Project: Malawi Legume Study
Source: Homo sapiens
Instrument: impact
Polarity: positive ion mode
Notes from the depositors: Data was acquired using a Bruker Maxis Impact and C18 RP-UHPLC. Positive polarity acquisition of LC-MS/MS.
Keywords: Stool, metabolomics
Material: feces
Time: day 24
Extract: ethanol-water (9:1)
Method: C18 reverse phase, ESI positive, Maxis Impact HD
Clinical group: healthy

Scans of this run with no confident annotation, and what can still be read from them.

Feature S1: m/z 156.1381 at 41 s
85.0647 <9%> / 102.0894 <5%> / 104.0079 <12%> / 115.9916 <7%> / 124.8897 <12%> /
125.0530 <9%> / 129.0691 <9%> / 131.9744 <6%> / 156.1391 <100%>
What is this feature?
Best ion formula, uncertain: C9H18NO+.

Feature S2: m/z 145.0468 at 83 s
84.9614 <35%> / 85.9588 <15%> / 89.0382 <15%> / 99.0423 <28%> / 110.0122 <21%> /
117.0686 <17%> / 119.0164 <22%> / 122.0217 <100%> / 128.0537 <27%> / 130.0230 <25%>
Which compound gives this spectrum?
Losses from the precursor: CH2O2 to 99.0423.

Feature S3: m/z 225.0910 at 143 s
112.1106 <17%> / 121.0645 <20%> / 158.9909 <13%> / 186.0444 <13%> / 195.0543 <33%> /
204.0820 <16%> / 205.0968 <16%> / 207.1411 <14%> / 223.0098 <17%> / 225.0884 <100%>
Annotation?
No confident match or formula.

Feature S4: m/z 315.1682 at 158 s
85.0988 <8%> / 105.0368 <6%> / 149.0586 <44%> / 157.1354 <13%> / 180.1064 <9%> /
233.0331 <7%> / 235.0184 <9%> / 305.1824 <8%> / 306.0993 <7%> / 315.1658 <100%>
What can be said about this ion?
Not annotated.

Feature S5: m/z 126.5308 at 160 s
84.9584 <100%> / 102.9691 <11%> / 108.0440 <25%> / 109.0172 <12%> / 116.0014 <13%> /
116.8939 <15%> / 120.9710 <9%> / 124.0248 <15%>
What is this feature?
Likely inorganic or metal-containing ion. This scan alone may not settle the call.

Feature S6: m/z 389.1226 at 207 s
135.0468 <9%> / 149.0626 <17%> / 161.0597 <14%> C10H9O2+ / 195.0617 <16%> / 196.0683 <11%> /
203.0725 <16%> / 310.0789 <10%> / 311.0868 <27%> / 371.1142 <100%> C20H19O7+ loss of H2O / 372.1189 <12%>
What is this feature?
Best ion formula, uncertain: C20H21O8+.

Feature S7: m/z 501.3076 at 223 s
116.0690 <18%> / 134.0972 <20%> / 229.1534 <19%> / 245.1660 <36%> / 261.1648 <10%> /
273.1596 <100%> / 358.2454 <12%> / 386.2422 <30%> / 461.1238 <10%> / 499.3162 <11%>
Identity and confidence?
By mass alone: 134.0972 C9H12N+.

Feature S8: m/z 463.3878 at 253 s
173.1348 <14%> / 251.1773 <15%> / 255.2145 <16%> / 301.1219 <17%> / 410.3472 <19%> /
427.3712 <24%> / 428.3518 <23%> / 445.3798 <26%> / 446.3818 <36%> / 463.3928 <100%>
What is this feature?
Losses from the precursor: H2O + NH3 to 428.3518.

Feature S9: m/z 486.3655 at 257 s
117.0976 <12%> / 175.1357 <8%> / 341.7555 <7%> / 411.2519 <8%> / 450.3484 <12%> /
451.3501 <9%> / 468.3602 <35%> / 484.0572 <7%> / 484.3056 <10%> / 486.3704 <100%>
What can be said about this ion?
No annotation.

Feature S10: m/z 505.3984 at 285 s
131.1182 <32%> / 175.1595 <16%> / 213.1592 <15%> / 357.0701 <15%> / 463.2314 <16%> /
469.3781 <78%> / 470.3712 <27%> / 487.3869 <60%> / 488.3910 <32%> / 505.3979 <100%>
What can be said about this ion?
Best ion formula, uncertain: C30H53N2O4+. This scan alone may not settle the call.

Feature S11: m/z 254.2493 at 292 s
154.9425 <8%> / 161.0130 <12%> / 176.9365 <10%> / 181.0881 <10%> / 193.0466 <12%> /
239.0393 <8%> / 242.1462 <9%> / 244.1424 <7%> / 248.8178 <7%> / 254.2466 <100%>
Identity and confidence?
Best ion formula, uncertain: C16H32NO+. This scan alone may not settle the call.

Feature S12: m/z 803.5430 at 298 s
162.1389 <8%> / 177.0519 <6%> C8H10NaO3+ / 178.0107 <6%> / 181.0805 <6%> / 413.2655 <100%> C24H38NaO4+ /
414.2730 <28%> C24H39NaO4+• / 526.8282 <6%> / 592.4862 <8%> / 706.1667 <7%> / 803.5452 <17%> precursor
What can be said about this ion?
Best ion formula, uncertain: C48H76NaO8+.

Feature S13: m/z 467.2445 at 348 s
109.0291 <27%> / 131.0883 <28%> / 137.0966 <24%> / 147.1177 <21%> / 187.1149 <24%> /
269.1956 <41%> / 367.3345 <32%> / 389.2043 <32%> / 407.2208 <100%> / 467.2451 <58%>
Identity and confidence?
Best ion formula, uncertain: C28H35O6+. This scan alone may not settle the call. Much of the strong signal is not assigned to this ion.

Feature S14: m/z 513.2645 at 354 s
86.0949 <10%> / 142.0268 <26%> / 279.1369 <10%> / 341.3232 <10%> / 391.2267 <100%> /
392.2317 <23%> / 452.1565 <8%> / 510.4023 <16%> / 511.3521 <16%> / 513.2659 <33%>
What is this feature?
Not annotated.

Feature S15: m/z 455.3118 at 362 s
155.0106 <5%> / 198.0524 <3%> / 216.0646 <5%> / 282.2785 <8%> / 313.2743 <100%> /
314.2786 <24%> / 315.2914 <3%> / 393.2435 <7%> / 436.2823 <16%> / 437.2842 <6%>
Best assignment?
Tentative formulas, best first: C24H43N2O6+ (score 0.09, explains 38%).

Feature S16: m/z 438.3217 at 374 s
146.0664 <8%> / 155.0102 <15%> / 212.9281 <9%> / 266.2835 <100%> C18H36N+ / 267.2852 <8%> /
268.2614 <12%> / 284.2937 <19%> C18H38NO+ / 299.2567 <15%> C18H35O3+ / 364.2585 <15%> / 420.2875 <16%> C25H40O5+•
Best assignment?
Best ion formula, uncertain: C25H44NO5+.

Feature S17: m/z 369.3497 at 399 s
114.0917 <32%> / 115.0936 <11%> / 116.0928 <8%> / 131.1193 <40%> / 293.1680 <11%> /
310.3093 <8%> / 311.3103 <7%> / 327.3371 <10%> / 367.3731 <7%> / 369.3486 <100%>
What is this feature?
Best ion formula, uncertain: C22H45N2O2+. This scan alone may not settle the call.

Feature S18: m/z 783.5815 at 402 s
184.0740 <20%> C9H12O4+• / 229.1614 <14%> / 355.2626 <49%> C24H35O2+ / 356.2705 <27%> C24H36O2+• / 357.2780 <100%> C24H37O2+ /
374.2764 <21%> / 391.2864 <14%> / 730.5624 <12%> / 748.5655 <16%> C48H76O6+• / 765.5787 <26%>
Best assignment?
Ion C48H79O8+, likely [M+H]+ of C48H78O8; structure open. This scan alone may not settle the call.
Candidates for C48H78O8 [M+H]+, with the chance of each: CC(CCC(=O)OC1CCC2(C)C(C1)CC(O)C1C2CC(O)C2(C)C(C(C)CCC(=O)O)CCC12)C1CCC2C3C(O)CC4CC(O)CCC4(C)C3CCC12C (0.12); CC(CCC(=O)O)C1CCC2C3C(O)CC4CC(OC(=O)CCC(C)C5CCC6C7C(O)CC8CC(O)CCC8(C)C7CC(O)C56C)CCC4(C)C3CCC12C (0.12); CC(CCC(=O)OC1CCC2(C)C(C1)CC(O)C1C2CC(O)C2(C)C(C(C)CCC(=O)O)CCC12)C1CCC2C3CCC4CC(O)CCC4(C)C3CC(O)C12C (0.08); CC(CCC(=O)O)C1CCC2C3C(O)CC4CC(O)(C(CC(=O)O)C(C)C5CCC6C7C(O)CC8CC(O)CCC8(C)C7CCC56C)CCC4(C)C3CCC12C (0.04); none of these (0.64)

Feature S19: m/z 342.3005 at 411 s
86.0967 <92%> C5H12N+ / 87.0983 <10%> / 132.1025 <100%> C6H14NO2+ / 133.1048 <19%> / 203.1505 <13%> /
211.1983 <11%> / 273.1800 <12%> / 299.0483 <12%> / 340.2536 <12%> / 342.3051 <17%>
What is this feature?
[M+H]+ of C20H39NO3; probably Leu-C14:0, CCCCCCCCCCCCCC(=O)NC(CC(C)C)C(=O)O or a near isomer. Class: Carboxylic acids and derivatives.
Candidates for C20H39NO3 [M+H]+, with the chance of each: 2-(tetradecanoylamino)hexanoic acid, CCCCCCCCCCCCCC(=O)NC(CCCC)C(=O)O (0.19); Leu-C14:0, CCCCCCCCCCCCCC(=O)NC(CC(C)C)C(=O)O (0.18); 3-methyl-2-(tetradecanoylamino)pentanoic acid, CCCCCCCCCCCCCC(=O)NC(C(=O)O)C(C)CC (0.05); none of these (0.58)

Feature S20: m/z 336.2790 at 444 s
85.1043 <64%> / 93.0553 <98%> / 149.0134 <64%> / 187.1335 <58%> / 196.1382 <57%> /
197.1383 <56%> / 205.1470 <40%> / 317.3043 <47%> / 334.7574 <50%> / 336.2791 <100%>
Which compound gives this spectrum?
By mass alone: 93.0553 C3H9O3+.

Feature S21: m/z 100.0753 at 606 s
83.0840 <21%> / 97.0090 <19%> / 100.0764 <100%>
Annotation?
Best ion formula, uncertain: C5H10NO+. This scan alone may not settle the call.

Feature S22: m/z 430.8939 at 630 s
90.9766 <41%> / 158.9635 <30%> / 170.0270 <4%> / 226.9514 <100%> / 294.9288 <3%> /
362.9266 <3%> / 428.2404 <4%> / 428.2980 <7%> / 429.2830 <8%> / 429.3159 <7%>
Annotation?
Likely inorganic or metal-containing ion.
